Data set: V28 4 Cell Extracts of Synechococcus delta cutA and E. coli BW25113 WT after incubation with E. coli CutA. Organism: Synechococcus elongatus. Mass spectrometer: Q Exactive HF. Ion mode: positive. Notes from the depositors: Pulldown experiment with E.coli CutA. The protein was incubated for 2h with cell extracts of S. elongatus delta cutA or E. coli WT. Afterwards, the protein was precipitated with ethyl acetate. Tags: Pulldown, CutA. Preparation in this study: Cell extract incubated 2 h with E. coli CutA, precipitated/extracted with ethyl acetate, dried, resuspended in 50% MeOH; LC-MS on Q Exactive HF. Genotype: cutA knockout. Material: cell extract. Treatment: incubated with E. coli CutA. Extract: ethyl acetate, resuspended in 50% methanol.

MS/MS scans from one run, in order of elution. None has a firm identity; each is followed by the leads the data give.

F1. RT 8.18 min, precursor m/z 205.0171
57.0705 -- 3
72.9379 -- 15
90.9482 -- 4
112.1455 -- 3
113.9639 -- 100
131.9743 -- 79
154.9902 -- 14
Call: Likely inorganic or metal-containing ion.

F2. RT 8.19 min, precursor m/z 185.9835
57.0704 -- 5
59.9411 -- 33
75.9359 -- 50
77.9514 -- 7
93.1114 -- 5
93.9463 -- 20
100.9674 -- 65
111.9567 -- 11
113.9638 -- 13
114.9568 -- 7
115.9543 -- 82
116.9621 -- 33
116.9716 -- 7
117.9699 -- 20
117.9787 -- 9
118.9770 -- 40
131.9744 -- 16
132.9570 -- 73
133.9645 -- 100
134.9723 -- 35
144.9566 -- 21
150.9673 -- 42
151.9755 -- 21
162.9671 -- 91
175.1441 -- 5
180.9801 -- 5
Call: Likely inorganic or metal-containing ion.

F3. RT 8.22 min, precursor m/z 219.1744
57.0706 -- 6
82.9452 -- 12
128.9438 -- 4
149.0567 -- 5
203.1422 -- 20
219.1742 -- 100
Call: Ion formula probably C15H23O+. A better scan would help confirm this.

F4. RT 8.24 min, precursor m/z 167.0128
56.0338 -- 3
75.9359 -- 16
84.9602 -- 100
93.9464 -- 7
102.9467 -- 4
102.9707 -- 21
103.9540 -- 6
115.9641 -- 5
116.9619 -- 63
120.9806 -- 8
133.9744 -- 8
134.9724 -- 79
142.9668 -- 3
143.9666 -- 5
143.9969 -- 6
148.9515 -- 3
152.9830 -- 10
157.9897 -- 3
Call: Likely inorganic or metal-containing ion.

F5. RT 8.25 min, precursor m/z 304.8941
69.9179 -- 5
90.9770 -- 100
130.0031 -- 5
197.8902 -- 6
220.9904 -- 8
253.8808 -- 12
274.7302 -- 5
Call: Likely inorganic or metal-containing ion.

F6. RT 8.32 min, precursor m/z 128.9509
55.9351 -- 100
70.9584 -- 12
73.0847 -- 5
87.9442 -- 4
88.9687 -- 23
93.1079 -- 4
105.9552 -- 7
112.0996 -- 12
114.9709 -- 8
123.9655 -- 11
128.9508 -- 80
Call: Likely inorganic or metal-containing ion.

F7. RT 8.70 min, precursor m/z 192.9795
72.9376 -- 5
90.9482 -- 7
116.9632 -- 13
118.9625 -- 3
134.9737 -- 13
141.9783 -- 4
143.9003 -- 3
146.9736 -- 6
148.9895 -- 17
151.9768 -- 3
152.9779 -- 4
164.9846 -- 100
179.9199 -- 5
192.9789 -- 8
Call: Likely inorganic or metal-containing ion.

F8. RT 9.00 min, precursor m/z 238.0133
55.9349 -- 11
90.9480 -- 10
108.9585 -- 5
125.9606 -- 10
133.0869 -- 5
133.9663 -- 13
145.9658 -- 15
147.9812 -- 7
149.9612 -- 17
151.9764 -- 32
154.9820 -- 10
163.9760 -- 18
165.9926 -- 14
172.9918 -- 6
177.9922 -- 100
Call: Likely inorganic or metal-containing ion.

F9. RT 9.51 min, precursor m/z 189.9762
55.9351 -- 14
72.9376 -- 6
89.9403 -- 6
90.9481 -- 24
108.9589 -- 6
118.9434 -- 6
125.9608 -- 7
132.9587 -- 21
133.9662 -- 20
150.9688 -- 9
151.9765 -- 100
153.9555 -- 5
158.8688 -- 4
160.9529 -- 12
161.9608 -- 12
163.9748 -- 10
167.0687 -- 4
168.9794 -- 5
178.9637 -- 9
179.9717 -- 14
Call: Likely inorganic or metal-containing ion.

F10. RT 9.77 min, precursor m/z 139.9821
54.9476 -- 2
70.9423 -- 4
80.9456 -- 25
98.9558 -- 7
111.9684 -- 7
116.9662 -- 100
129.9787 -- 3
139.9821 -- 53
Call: Likely inorganic or metal-containing ion.
